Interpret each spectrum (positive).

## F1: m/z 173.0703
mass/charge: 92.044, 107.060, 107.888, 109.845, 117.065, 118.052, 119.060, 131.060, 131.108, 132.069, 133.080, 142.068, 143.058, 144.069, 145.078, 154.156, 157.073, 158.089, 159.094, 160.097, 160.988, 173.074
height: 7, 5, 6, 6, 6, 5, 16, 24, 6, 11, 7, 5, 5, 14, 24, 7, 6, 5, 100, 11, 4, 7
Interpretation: Ion formula probably C10H9N2O+. Much of the strong signal is not assigned to this ion. RT 0.8 min.

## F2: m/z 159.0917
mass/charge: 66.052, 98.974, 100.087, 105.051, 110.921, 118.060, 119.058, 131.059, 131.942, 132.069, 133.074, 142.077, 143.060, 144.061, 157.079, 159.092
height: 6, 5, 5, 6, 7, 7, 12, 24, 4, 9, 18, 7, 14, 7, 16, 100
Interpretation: Ion formula probably C10H11N2+. RT 0.8 min.

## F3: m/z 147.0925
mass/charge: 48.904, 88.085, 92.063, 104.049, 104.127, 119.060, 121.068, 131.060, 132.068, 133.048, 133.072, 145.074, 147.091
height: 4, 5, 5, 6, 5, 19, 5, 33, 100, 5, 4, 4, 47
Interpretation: [M+H]+ of C9H10N2; best candidate, uncertain: 2-Ethylbenzimidazole, CCc1nc2ccccc2[nH]1. RT 1.0 min.
Candidates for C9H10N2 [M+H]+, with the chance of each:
2-Ethylbenzimidazole, CCc1nc2ccccc2[nH]1: 63%
not listed: 37%
Peak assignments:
104.049 C7H6N+ loss of C2H5N
119.060 C7H7N2+ loss of C2H4
131.060 C8H7N2+ loss of CH4
147.091 precursor

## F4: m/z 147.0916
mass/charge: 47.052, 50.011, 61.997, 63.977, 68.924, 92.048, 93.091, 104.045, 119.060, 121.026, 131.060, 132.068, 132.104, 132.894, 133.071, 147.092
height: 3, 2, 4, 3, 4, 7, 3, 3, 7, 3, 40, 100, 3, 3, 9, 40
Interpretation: Formula candidates: C9H11N2+, score 0.91. The first would be C9H10N2 as [M+H]+. Assuming C9H11N2+: peaks explained: 131.060 C8H7N2+, 119.060 C7H7N2+, 92.048 C6H6N+. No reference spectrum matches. RT 1.0 min.

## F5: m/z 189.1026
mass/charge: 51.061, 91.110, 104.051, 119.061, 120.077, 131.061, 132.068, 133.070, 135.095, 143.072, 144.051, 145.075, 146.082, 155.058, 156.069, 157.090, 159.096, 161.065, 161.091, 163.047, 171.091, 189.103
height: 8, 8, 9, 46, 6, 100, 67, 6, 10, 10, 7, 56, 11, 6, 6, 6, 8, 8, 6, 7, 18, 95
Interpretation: [M+H]+ of C11H12N2O; best candidate, uncertain: 4-(1H-benzimidazol-2-yl)butan-2-one, CC(=O)CCc1nc2ccccc2[nH]1. Class: Benzimidazoles. RT 1.1 min.
Candidates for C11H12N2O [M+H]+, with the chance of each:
4-(1H-benzimidazol-2-yl)butan-2-one, CC(=O)CCc1nc2ccccc2[nH]1: 59%
3-methyl-3,4-dihydro-1H-[1,4]oxazino[4,3-a]benzimidazole, CC1Cn2c(nc3ccccc32)CO1: 3%
not listed: 38%
Peak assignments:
104.051 C7H6N+ loss of C4H7NO
119.061 C7H7N2+ loss of C4H6O
131.061 C8H7N2+ loss of C3H6O
145.075 C9H9N2+ loss of C2H4O
171.091 C11H11N2+ loss of H2O
189.103 precursor

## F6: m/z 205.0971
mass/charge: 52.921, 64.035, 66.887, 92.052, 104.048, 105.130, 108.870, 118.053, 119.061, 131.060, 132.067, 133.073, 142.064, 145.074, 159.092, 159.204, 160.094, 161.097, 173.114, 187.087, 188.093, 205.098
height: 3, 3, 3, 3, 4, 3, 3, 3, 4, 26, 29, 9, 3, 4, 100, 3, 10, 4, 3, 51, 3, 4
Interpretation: [M+H]+ of C11H12N2O2; best candidate, uncertain: 4-(1H-benzimidazol-2-yl)butanoic acid, O=C(O)CCCc1nc2ccccc2[nH]1. Class: Benzimidazoles. RT 1.2 min.
Candidates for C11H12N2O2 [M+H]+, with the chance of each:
4-(1H-benzimidazol-2-yl)butanoic acid, O=C(O)CCCc1nc2ccccc2[nH]1: 61%
4-(1H-pyrrolo[3,2-c]pyridin-4-yl)butanoic acid, O=C(O)CCCc1nccc2[nH]ccc12: 9%
not listed: 30%
Peak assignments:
119.061 C7H7N2+ loss of C4H6O2
131.060 C8H7N2+ loss of C3H6O2
159.092 C10H11N2+ loss of CH2O2
187.087 C11H11N2O+ loss of H2O
205.098 precursor

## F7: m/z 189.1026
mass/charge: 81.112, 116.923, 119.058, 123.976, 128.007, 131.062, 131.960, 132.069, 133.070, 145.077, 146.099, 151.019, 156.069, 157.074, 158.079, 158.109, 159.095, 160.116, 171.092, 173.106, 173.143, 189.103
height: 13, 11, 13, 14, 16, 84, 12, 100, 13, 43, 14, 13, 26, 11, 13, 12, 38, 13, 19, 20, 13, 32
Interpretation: Ion C11H13N2O+, likely [M+H]+ of C11H12N2O; structure open. RT 1.2 min.
Peak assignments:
131.062 C8H7N2+ loss of C3H6O
145.077 C9H9N2+ loss of C2H4O
171.092 C11H11N2+ loss of H2O
189.103 precursor

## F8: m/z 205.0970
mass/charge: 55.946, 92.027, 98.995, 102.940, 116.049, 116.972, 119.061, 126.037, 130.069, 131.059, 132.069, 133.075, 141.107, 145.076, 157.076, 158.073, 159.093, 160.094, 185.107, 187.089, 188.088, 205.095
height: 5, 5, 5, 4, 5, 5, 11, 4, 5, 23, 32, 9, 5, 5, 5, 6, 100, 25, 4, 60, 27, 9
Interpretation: [M+H]+ of C11H12N2O2; best candidate, uncertain: 4-(1H-benzimidazol-2-yl)butanoic acid, O=C(O)CCCc1nc2ccccc2[nH]1. Class: Benzimidazoles. RT 1.2 min.
Candidates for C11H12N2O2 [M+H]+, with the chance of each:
4-(1H-benzimidazol-2-yl)butanoic acid, O=C(O)CCCc1nc2ccccc2[nH]1: 60%
4-(1H-pyrrolo[3,2-c]pyridin-4-yl)butanoic acid, O=C(O)CCCc1nccc2[nH]ccc12: 9%
not listed: 31%
Peak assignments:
116.049 C8H6N+ loss of C3H7NO2
119.061 C7H7N2+ loss of C4H6O2
131.059 C8H7N2+ loss of C3H6O2
145.076 C9H9N2+ loss of C2H4O2
157.076 C10H9N2+ loss of CH4O2
159.093 C10H11N2+ loss of CH2O2
205.095 precursor

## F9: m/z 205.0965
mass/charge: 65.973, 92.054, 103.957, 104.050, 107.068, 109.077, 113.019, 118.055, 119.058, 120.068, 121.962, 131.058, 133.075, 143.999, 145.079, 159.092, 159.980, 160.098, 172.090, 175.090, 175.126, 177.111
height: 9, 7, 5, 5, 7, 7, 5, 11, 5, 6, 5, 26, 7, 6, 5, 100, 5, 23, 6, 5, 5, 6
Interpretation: Ion C11H13N2O2+, likely [M+H]+ of C11H12N2O2; structure open. RT 1.4 min.
Peak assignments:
104.050 C7H6N+
109.077 C6H9N2+ loss of C5H4O2
133.075 C8H9N2+ loss of C3H4O2
159.092 C10H11N2+ loss of CH2O2

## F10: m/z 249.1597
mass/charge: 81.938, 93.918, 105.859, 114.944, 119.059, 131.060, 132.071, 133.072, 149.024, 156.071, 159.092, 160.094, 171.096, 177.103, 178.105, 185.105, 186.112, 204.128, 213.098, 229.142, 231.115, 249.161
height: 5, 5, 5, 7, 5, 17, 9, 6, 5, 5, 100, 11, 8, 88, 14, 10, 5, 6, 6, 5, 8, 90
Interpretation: Formula candidates: C14H21N2O2+, score 0.15; C12H26O3P+, score 0.10. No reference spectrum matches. RT 1.6 min.

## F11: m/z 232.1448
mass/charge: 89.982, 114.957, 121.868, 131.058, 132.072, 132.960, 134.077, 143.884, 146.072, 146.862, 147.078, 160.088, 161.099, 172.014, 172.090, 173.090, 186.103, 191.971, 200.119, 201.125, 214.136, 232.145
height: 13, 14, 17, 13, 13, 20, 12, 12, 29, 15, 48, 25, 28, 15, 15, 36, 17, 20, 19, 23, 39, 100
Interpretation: Losses from the precursor: H2O to 214.136, CH4O to 200.119, C2H6O to 186.103. Formula: undetermined. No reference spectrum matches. RT 1.8 min.

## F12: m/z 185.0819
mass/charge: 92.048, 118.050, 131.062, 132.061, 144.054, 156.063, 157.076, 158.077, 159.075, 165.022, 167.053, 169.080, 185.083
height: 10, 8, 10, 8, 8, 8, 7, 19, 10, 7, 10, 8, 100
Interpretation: Ion formula probably C10H9N4+. A better scan would help confirm this. RT 1.9 min.

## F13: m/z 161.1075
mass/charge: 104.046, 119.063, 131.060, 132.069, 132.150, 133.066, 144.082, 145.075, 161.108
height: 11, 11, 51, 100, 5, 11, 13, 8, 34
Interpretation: [M+H]+ of C10H12N2, probably 2-propyl-1H-benzimidazole, CCCc1nc2ccccc2[nH]1. RT 2.0 min.
Candidates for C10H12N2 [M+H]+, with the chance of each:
2-propyl-1H-benzimidazole, CCCc1nc2ccccc2[nH]1: 81%
not listed: 19%
Peak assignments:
131.060 C8H7N2+ loss of C2H6
144.082 C10H10N+ loss of NH3
145.075 C9H9N2+ loss of CH4
161.108 precursor

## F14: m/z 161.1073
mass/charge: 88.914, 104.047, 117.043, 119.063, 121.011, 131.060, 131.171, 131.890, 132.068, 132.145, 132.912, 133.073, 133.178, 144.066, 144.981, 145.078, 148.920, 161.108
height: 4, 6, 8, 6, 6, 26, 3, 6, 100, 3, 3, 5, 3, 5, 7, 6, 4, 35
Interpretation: [M+H]+ of C10H12N2, probably 2-propyl-1H-benzimidazole, CCCc1nc2ccccc2[nH]1. A better scan would help confirm this. RT 2.0 min.
Candidates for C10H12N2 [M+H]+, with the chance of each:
2-propyl-1H-benzimidazole, CCCc1nc2ccccc2[nH]1: 77%
not listed: 23%
Peak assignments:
117.043 C7H5N2+ loss of C3H8
131.060 C8H7N2+ loss of C2H6
161.108 precursor

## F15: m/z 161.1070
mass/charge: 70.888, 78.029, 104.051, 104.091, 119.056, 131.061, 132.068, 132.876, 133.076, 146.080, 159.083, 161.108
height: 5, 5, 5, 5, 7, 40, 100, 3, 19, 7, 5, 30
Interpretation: Ion C10H13N2+, likely [M+H]+ of C10H12N2; structure open. RT 2.0 min.
Candidates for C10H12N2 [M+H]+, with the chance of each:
2-propyl-1H-benzimidazole, CCCc1nc2ccccc2[nH]1: 24%
not listed: 76%
Peak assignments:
104.051 C7H6N+ loss of C3H7N
131.061 C8H7N2+ loss of C2H6
133.076 C8H9N2+ loss of C2H4
161.108 precursor

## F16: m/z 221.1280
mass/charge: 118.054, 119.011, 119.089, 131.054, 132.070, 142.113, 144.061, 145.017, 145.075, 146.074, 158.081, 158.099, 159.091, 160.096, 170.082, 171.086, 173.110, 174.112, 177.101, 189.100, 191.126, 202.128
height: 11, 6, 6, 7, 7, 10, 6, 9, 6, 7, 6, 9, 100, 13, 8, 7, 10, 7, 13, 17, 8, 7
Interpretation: Ion formula probably C12H17N2O2+. RT 2.0 min.
Peak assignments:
145.075 C9H9N2+ loss of C3H8O2
159.091 C10H11N2+ loss of C2H6O2
177.101 C10H13N2O+ loss of C2H4O

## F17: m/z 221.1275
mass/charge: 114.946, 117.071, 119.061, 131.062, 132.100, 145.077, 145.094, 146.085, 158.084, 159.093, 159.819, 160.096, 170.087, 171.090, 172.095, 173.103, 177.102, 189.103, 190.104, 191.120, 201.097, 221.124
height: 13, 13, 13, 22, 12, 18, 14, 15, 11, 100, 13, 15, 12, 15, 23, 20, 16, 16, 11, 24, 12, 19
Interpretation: Ion formula probably C12H17N2O2+. RT 2.1 min.
Candidates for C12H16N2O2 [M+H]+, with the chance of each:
3-[1-(methoxymethyl)benzimidazol-2-yl]propan-1-ol, COCn1c(CCCO)nc2ccccc21: 10%
not listed: 90%
Peak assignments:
117.071 C9H9+
119.061 C7H7N2+
131.062 C8H7N2+ loss of C4H10O2
145.077 C9H9N2+ loss of C3H8O2
159.093 C10H11N2+ loss of C2H6O2
171.090 C11H11N2+ loss of CH6O2
177.102 C10H13N2O+ loss of C2H4O
189.103 C11H13N2O+ loss of CH4O
191.120 C11H15N2O+ loss of CH2O

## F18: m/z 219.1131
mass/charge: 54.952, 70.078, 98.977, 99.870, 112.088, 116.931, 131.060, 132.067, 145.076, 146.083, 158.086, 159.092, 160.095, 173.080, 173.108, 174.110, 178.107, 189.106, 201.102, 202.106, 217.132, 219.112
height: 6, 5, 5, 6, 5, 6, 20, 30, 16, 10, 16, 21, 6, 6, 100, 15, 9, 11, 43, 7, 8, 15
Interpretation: [M+H]+ of C12H14N2O2; best candidate, uncertain: 5-(1H-benzimidazol-2-yl)pentanoic acid, O=C(O)CCCCc1nc2ccccc2[nH]1. Class: Benzimidazoles. RT 2.1 min.
Candidates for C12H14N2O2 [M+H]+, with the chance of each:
5-(1H-benzimidazol-2-yl)pentanoic acid, O=C(O)CCCCc1nc2ccccc2[nH]1: 51%
5-pyrazolo[1,5-a]pyridin-2-ylpentanoic acid, O=C(O)CCCCc1cc2ccccn2n1: 3%
not listed: 46%
Peak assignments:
131.060 C8H7N2+ loss of C4H8O2
145.076 C9H9N2+ loss of C3H6O2
159.092 C10H11N2+ loss of C2H4O2
173.108 C11H13N2+ loss of CH2O2
201.102 C12H13N2O+ loss of H2O
219.112 precursor

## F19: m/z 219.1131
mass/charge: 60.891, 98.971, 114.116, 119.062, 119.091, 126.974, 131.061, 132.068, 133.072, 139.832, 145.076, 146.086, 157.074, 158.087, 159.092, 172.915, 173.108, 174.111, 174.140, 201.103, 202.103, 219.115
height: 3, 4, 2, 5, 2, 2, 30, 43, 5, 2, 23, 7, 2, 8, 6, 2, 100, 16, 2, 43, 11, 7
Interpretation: [M+H]+ of C12H14N2O2; best candidate, uncertain: 5-(1H-benzimidazol-2-yl)pentanoic acid, O=C(O)CCCCc1nc2ccccc2[nH]1. Class: Benzimidazoles. RT 2.1 min.
Candidates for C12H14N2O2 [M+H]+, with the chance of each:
5-(1H-benzimidazol-2-yl)pentanoic acid, O=C(O)CCCCc1nc2ccccc2[nH]1: 53%
5-pyrazolo[1,5-a]pyridin-2-ylpentanoic acid, O=C(O)CCCCc1cc2ccccn2n1: 3%
not listed: 44%
Peak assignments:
119.062 C7H7N2+
131.061 C8H7N2+ loss of C4H8O2
145.076 C9H9N2+ loss of C3H6O2
159.092 C10H11N2+ loss of C2H4O2
173.108 C11H13N2+ loss of CH2O2
201.103 C12H13N2O+ loss of H2O
219.115 precursor

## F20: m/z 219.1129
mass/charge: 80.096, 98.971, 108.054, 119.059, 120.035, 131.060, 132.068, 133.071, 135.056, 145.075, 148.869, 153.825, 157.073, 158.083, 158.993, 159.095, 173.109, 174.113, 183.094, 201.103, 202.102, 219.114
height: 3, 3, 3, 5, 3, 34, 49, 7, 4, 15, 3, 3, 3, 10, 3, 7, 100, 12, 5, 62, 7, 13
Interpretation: [M+H]+ of C12H14N2O2; best candidate, uncertain: 5-(1H-benzimidazol-2-yl)pentanoic acid, O=C(O)CCCCc1nc2ccccc2[nH]1. RT 2.1 min.
Candidates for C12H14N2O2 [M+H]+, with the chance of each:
5-(1H-benzimidazol-2-yl)pentanoic acid, O=C(O)CCCCc1nc2ccccc2[nH]1: 53%
5-pyrazolo[1,5-a]pyridin-2-ylpentanoic acid, O=C(O)CCCCc1cc2ccccn2n1: 3%
not listed: 44%
Peak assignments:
119.059 C7H7N2+
131.060 C8H7N2+ loss of C4H8O2
145.075 C9H9N2+ loss of C3H6O2
173.109 C11H13N2+ loss of CH2O2
183.094 C12H11N2+ loss of 2 H2O
201.103 C12H13N2O+ loss of H2O
219.114 precursor

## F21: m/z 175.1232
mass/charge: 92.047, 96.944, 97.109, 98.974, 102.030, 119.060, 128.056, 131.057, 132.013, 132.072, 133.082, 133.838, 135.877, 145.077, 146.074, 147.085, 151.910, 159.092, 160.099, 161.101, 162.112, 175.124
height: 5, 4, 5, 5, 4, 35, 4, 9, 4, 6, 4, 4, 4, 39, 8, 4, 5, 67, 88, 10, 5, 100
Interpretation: Ion C11H15N2+, likely [M+H]+ of C11H14N2; structure open. A better scan would help confirm this. RT 2.4 min.
Candidates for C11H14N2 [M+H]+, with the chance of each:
2-tert-butyl-1H-benzimidazole, CC(C)(C)c1nc2ccccc2[nH]1: 30%
2-tert-butyl-1H-pyrrolo[2,3-b]pyridine, CC(C)(C)c1cc2cccnc2[nH]1: 4%
not listed: 66%
Peak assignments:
119.060 C7H7N2+ loss of C4H8
145.077 C9H9N2+ loss of C2H6
159.092 C10H11N2+ loss of CH4
175.124 precursor

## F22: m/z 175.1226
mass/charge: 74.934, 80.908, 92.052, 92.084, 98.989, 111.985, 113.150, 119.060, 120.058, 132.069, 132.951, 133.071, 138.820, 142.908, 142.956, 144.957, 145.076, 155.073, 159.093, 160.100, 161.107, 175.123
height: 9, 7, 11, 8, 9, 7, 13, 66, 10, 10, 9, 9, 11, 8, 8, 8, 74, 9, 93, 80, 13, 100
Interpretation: Ion C11H15N2+, likely [M+H]+ of C11H14N2; structure open. A better scan would help confirm this. RT 2.5 min.
Peak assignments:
119.060 C7H7N2+ loss of C4H8
145.076 C9H9N2+ loss of C2H6
159.093 C10H11N2+ loss of CH4
161.107 C10H13N2+ loss of CH2
175.123 precursor

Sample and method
Mass spectrometer: impact
Extract: carbon solid-phase filter
Material: sea surface water
Method: injection 20 uL
Title: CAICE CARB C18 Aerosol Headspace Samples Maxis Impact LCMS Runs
Keywords: CAICE
